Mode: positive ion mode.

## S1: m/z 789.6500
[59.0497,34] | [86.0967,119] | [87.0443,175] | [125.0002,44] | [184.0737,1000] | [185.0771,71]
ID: Tentative composition C44H90N2O7P+. tR 7.6 min.
Fragment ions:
  m/z 86.0967 C5H12N+
  m/z 87.0443 C4H7O2+
  m/z 125.0002 C2H6O4P+
  m/z 184.0737 C5H15NO4P+

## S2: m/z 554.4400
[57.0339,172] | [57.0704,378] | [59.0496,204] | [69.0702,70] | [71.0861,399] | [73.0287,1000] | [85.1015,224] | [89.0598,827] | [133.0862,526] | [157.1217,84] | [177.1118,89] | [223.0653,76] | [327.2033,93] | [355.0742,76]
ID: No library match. No confident formula. Small ions: 89.0598 C4H9O2+, 85.1015 C6H13+, 73.0287 C3H5O2+, 71.0861 C5H11+, 69.0702 C5H9+, 59.0496 C3H7O+, 57.0704 C4H9+, 57.0339 C3H5O+. Often a marker: 89.0598 (polyethylene glycol unit); isomers are possible. tR 7.6 min.

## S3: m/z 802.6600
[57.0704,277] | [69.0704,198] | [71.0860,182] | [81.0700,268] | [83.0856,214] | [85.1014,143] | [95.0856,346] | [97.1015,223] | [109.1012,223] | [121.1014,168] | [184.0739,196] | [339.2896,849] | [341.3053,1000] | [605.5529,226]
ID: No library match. No confident formula. Small ions: 109.1012 C8H13+, 97.1015 C7H13+, 95.0856 C7H11+, 85.1014 C6H13+, 83.0856 C6H11+, 81.0700 C6H9+, 71.0860 C5H11+, 69.0704 C5H9+, 57.0704 C4H9+. tR 7.6 min.

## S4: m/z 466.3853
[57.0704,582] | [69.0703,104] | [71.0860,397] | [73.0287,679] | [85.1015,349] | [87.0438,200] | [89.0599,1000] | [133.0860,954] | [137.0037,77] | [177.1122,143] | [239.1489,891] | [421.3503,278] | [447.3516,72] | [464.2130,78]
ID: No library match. No confident formula. Small ions: 89.0599 C4H9O2+, 87.0438 C4H7O2+, 85.1015 C6H13+, 73.0287 C3H5O2+, 71.0860 C5H11+, 69.0703 C5H9+, 57.0704 C4H9+. Often a marker: 89.0599 (polyethylene glycol unit); isomers are possible. tR 7.6 min.

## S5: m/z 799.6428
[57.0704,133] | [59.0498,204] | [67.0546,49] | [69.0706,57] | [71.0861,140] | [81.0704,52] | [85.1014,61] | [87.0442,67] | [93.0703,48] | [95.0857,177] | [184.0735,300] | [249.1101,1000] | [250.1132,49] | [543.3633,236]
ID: Tentative composition C50H87O7+. tR 7.6 min.

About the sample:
Source: Homo sapiens
Instrument: Q Exactive
Material: vagina
Extract: ethanol-water (9:1)
Clinical group: healthy
Method: C18 positive ESI, Q Exactive
Data set: Amerindians UrbanizationGradient
Tags: feces, urine, skin, urban
MassIVE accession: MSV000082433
